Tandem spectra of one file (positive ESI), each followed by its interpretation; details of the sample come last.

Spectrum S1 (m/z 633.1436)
{309.0367;1388 [C15H10NaO6+]  336.0259;356  471.0897;10000 [C21H20NaO11+]  633.1418;4407 [C27H30NaO16+ precursor]}
ID: Likely kaempferol 3,7-di-O-glucoside, O=c1c(OC2OC(CO)C(O)C(O)C2O)c(-c2ccc(O)cc2)oc2cc(OC3OC(CO)C(O)C(O)C3O)cc(O)c12 or a close isomer (C27H30O16, [M+Na]+). (p = 0.74). RT 3.5 min.
Ranked candidates for C27H30O16 [M+Na]+: 15% kaempferol 3,7-di-O-glucoside, O=c1c(OC2OC(CO)C(O)C(O)C2O)c(-c2ccc(O)cc2)oc2cc(OC3OC(CO)C(O)C(O)C3O)cc(O)c12; 10% Cyanidin-3,5-di-O-glucoside, [O-]c1cc(-c2[o+]c3cc(O)cc(OC4OC(CO)C(O)C(O)C4O)c3cc2OC2OC(CO)C(O)C(O)C2O)ccc1O; 75% other

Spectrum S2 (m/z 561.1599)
{231.0282;2001 [C12H7O5+]  273.0400;1431 [C14H9O6+]  285.0408;4915 [C15H9O6+]  297.0753;2025 [C17H13O5+]  315.0494;1859 [C16H11O7+]  327.0498;8252 [C17H11O7+]  345.0606;3020 [C17H13O8+]  351.0871;4736 [C20H15O6+]  357.0617;1896 [C18H13O8+]  363.0705;10000 [C17H15O9+]  381.0949;2568  387.0709;1604 [C19H15O9+]  393.0883;3364  405.0831;6841 [C19H17O10+]  411.1067;1940 [C22H19O8+]  417.0959;1838 [C24H17O7+]  423.0930;2905 [C19H19O11+]  429.1194;5049 [C22H21O9+]  441.1042;5366 [C19H21O12+]  447.1076;4365 [C25H19O8+]  459.1062;1368 [C26H19O8+]  465.1176;1874 [C25H21O9+]  477.1169;1633 [C26H21O9+]  483.1279;2834 [C25H23O10+]  495.1296;3135 [C26H23O10+]  507.1292;1395 [C27H23O10+]  525.1379;1964 [C27H25O11+]  543.1473;2120}
ID: C27H29O13+; most likely C27H28O13 as [M+H]+. No structure assigned. (p = 0.77). RT 3.6 min.

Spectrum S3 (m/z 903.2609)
{147.0440;10000 [C9H7O2+]  255.0654;369  271.0599;454 [C15H11O5+]  293.0422;1035  309.0386;1659 [C17H9O6+]  309.0963;2079 [C15H17O7+]  313.0706;458 [C17H13O6+]  337.0698;1024 [C19H13O6+]  355.0826;446 [C19H15O7+]  379.0806;788 [C21H15O7+]  403.0826;306  415.1027;408 [C21H19O9+]  421.0913;589 [C23H17O8+]  439.1001;344  455.0938;1268  457.1141;559 [C23H21O10+]  471.0925;2119 [C23H19O11+]  501.1134;1343  525.1198;499 [C30H21O9+]  567.1328;590 [C25H27O15+]  585.1364;433  591.1452;621  603.1498;834 [C32H27O12+]  621.1630;1426 [C32H29O13+]  645.1630;718 [C34H29O13+]  687.1648;374  747.1919;312  765.2029;576 [C38H37O17+]}
ID: Tentatively O=C(C=Cc1ccc(O)cc1)OCC1OC(OC2C(c3c(O)cc4oc(-c5ccc(OC6OC(CO)C(O)C(O)C6O)cc5)cc(=O)c4c3O)OC(CO)C(O)C2O)C(O)C(O)C1O or a related isomer (C42H46O22, [M+H]+). This scan alone may not settle the call. (p = 0.52). RT 3.8 min.
Ranked candidates for C42H46O22 [M+H]+: 23% O=C(C=Cc1ccc(O)cc1)OCC1OC(OC2C(c3c(O)cc4oc(-c5ccc(OC6OC(CO)C(O)C(O)C6O)cc5)cc(=O)c4c3O)OC(CO)C(O)C2O)C(O)C(O)C1O; 77% other

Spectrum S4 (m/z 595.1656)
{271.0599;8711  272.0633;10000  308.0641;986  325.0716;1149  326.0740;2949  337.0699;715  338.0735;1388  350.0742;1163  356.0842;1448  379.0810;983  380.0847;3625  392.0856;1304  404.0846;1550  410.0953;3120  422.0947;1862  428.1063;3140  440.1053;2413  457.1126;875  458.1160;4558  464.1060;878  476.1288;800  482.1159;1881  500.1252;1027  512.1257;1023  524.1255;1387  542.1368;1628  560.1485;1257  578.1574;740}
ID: Ion formula probably C27H31O15+. RT 3.8 min.

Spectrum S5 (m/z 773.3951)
{86.9216;551  95.0859;672 [C7H11+]  95.9339;605  98.0251;632  143.0553;546  149.0962;1191 [C10H13O+]  163.1115;1797 [C11H15O+]  186.1901;682  189.1264;1119  207.1379;10000 [C13H19O2+]  225.1487;989 [C13H21O3+]  287.0552;4534 [C15H11O6+]  303.0511;955 [C15H11O7+]  351.1696;1108  354.1889;1145  459.0898;634  533.1028;630  670.4474;723  714.2670;654}
ID: Ion formula probably C38H61O16+. (p = 0.73). RT 3.9 min.

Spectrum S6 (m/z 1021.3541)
{161.0964;1617 [C11H13O+]  201.1272;1787 [C14H17O+]  203.1058;2255 [C13H15O2+]  229.1222;1462 [C15H17O2+]  247.1326;5317 [C15H19O3+]  337.0715;2573 [C19H13O6+]  355.0800;5791 [C19H15O7+]  379.0813;3416 [C21H15O7+]  403.0807;2032 [C23H15O7+]  421.0918;8740 [C23H17O8+]  439.1019;2659 [C23H19O9+]  445.0917;1597 [C25H17O8+]  457.1139;6123 [C23H21O10+]  475.1229;1643 [C23H23O11+]  481.1104;2178  499.1238;1450 [C25H23O11+]  517.1331;4612 [C25H25O12+]  523.1236;4519  541.1334;3323  583.1447;10000 [C29H27O13+]  601.1529;2380 [C29H29O14+]  619.1650;5381 [C29H31O15+]  637.1766;5752 [C29H33O16+]  685.1730;5942  703.1924;1780 [C26H39O22+]  721.2009;1622  865.2909;5718  967.3193;1460 [C48H55O21+]}
ID: C48H61O24+; most likely C48H60O24 as [M+H]+. No structure assigned. (p = 0.76). RT 4.0 min.

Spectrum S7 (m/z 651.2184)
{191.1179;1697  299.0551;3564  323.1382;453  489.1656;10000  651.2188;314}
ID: Mass differences fit C6H10O5 to 489.1656. Tentative formulas, best first: C33H35N2O12+, score 0.12. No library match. RT 4.1 min.

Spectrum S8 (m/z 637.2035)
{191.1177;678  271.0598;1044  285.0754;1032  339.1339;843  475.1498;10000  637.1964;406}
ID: Mass differences fit C6H10O5 to 475.1498. Tentative formulas, best first: C32H33N2O12+, score 0.12. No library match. RT 4.2 min.

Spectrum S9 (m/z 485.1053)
{301.0698;804  302.0742;301  323.0523;10000 [C16H12NaO6+]  362.1189;335  363.1230;327  485.1022;3064 [C22H22NaO11+ precursor]}
ID: C22H22NaO11+; most likely C22H22O11 as [M+Na]+. No structure assigned. (p = 0.78). RT 4.3 min.
Ranked candidates for C22H22O11 [M+Na]+: 34% Tectoridin, COc1c(OC2OC(CO)C(O)C(O)C2O)cc2occ(-c3ccc(O)cc3)c(=O)c2c1O; 8% Homoplantaginin, COc1c(OC2OC(CO)C(O)C(O)C2O)cc2oc(-c3ccc(O)cc3)cc(=O)c2c1O; 58% other

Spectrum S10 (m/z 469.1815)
{81.0340;815 [C5H5O+]  83.0496;445 [C5H7O+]  109.0287;479 [C6H5O2+]  191.0814;3765 [C10H11N2O2+]  271.1078;403 [C15H15N2O3+]  289.1180;1722 [C15H17N2O4+]  307.0575;3337 [C13H11N2O7+]  307.1285;9536 [C15H19N2O5+]  325.1391;10000 [C15H21N2O6+]  331.1285;2104 [C17H19N2O5+]  349.1391;2240 [C17H21N2O6+]  371.1598;562 [C20H23N2O5+]  389.1705;1105 [C20H25N2O6+]  397.1391;1653 [C21H21N2O6+]  415.1496;3350 [C21H23N2O7+]  433.1602;3682 [C21H25N2O8+]  451.1707;3870 [C21H27N2O9+]}
ID: Ion formula probably C21H29N2O10+. (p = 0.85). RT 4.4 min.

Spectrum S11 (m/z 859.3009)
{93.0703;1322 [C7H9+]  109.0651;1255 [C7H9O+]  111.0443;1122 [C6H7O2+]  145.1013;1015 [C11H13+]  161.0962;1256 [C11H13O+]  187.1115;1035 [C13H15O+]  201.1273;1125 [C14H17O+]  203.1066;1636 [C13H15O2+]  211.1119;1254 [C15H15O+]  229.1222;1765 [C15H17O2+]  247.1326;5171 [C15H19O3+]  325.0709;1815 [C18H13O6+]  337.0704;3579 [C19H13O6+]  355.0808;5527 [C19H15O7+]  379.0811;4204 [C21H15O7+]  391.0803;1592 [C22H15O7+]  403.0814;2327 [C23H15O7+]  409.0927;1476 [C22H17O8+]  421.0916;10000 [C23H17O8+]  439.1026;2993 [C23H19O9+]  457.1128;7866 [C23H21O10+]  475.1231;3708 [C23H23O11+]  481.1121;1655 [C25H21O10+]  499.1243;1011 [C25H23O11+]  505.1130;1057 [C27H21O10+]  523.1234;4695 [C27H23O11+]  541.1335;1572 [C27H25O12+]  703.2360;1851}
ID: C42H51O19+; most likely C42H50O19 as [M+H]+. No structure assigned. (p = 0.81). RT 4.5 min.

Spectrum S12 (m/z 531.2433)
{85.0289;1169 [C4H5O2+]  95.0860;364  103.0393;1256 [C4H7O3+]  123.0807;364  127.0390;2037 [C6H7O3+]  145.0495;2455 [C6H9O4+]  149.0960;920 [C10H13O+]  161.1323;311  163.0600;1705 [C6H11O5+]  189.1271;917 [C13H17O+]  207.1379;10000 [C13H19O2+]  307.1013;313  369.1901;583 [C19H29O7+]}
ID: C25H39O12+; most likely C25H38O12 as [M+H]+. No structure assigned. (p = 0.79). RT 4.5 min.

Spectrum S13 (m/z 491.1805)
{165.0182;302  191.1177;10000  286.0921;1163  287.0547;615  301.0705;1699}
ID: Tentative formulas, best first: C27H27N2O7+, score 0.23. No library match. RT 4.5 min.

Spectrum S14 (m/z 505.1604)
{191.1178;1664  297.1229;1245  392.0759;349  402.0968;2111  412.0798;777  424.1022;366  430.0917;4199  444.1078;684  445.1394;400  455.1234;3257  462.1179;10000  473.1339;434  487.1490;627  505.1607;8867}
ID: Tentative formulas, best first: C27H25N2O8+, score 0.38. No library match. RT 4.5 min.

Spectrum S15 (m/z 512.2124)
{107.0495;421 [C7H7O+]  108.0447;1008 [C6H6NO+]  126.0551;1432 [C6H8NO2+]  137.0961;1704 [C9H13O+]  147.0804;779 [C10H11O+]  161.0960;4993 [C11H13O+]  165.0910;10000 [C10H13O2+]  179.1066;734 [C11H15O2+]  189.0910;1453 [C12H13O2+]  197.1171;539 [C11H17O3+]  207.1015;6753 [C12H15O3+]  225.1120;2031 [C12H17O4+]  270.0967;361  283.0606;330  350.1595;1730 [C18H24NO6+]  387.1647;579 [C18H27O9+]  512.2125;520 [C24H34NO11+ precursor]}
ID: Ion formula probably C24H34NO11+. (p = 0.79). RT 4.6 min.

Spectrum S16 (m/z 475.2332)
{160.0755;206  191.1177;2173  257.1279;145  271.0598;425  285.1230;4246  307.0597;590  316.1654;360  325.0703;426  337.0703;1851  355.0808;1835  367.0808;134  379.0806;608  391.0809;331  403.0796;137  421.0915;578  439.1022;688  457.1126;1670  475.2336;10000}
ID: Ion formula probably C27H31N4O4+. RT 4.6 min.

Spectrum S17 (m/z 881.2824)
{66.0204;166  141.8984;187  146.0865;246  185.1847;194  271.0598;331 [C15H11O5+]  347.1444;468 [C26H19O+]  377.1575;2202 [C18H26NaO7+]  407.0759;266  407.1688;2484  437.0833;479  479.0935;520  497.1056;858 [C23H22NaO11+]  509.1059;791  521.1059;401  524.5482;271  527.1154;1633 [C24H24NaO12+]  557.1107;348 [C21H26NaO16+]  743.2324;962  747.5764;623  761.2392;1191 [C38H42NaO15+]  773.2382;804  791.2479;289  830.7286;278  845.2626;1085  863.2731;4185 [C42H48NaO18+]  881.2828;10000 [C42H50NaO19+ precursor]}
ID: C42H50NaO19+; most likely C42H50O19 as [M+Na]+. No structure assigned. This ion alone may not settle the call. (p = 0.75). RT 4.6 min.

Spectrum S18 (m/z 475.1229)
{160.0757;408  191.1178;4612  271.0597;629 [C15H11O5+]  285.1230;10000  307.0598;1514 [C18H11O5+]  316.1653;831  325.0703;942 [C18H13O6+]  337.0703;4731 [C19H13O6+]  355.0808;4393 [C19H15O7+]  367.0813;346  379.0809;1578 [C21H15O7+]  391.0806;804 [C22H15O7+]  403.0803;332  421.0918;1420 [C23H17O8+]  439.1022;1769 [C23H19O9+]  457.1126;4149 [C23H21O10+]}
ID: C23H23O11+; most likely C23H22O11 as [M+H]+. No structure assigned. (p = 0.91). RT 4.6 min.

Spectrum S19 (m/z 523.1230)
{307.0612;377 [C18H11O5+]  335.0909;253 [C20H15O5+]  347.0916;700 [C21H15O5+]  349.0704;453 [C20H13O6+]  361.0693;280 [C21H13O6+]  363.0864;197 [C21H15O6+]  373.0694;438 [C22H13O6+]  375.0860;383 [C22H15O6+]  385.0705;491 [C23H13O6+]  389.1023;1376 [C23H17O6+]  391.0807;2773 [C22H15O7+]  401.1022;175  403.0802;2036 [C23H15O7+]  417.0991;588 [C24H17O7+]  421.0913;186  425.0860;192 [C22H17O9+]  427.0802;1098 [C25H15O7+]  431.1167;323  433.0921;170  445.0917;4709 [C25H17O8+]  449.1246;335 [C25H21O8+]  457.0922;845 [C26H17O8+]  467.1347;393 [C25H23O9+]  469.0917;891 [C27H17O8+]  475.1017;398 [C26H19O9+]  487.1024;1043 [C27H19O9+]  505.1125;2426 [C27H21O10+]  523.1229;10000 [C27H23O11+ precursor]}
ID: Ion formula probably C27H23O11+. (p = 0.77). RT 4.6 min.

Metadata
Source: Thermopsis montana
Instrument: Orbitrap Fusion
Setting: botanical garden, adult live plants
Data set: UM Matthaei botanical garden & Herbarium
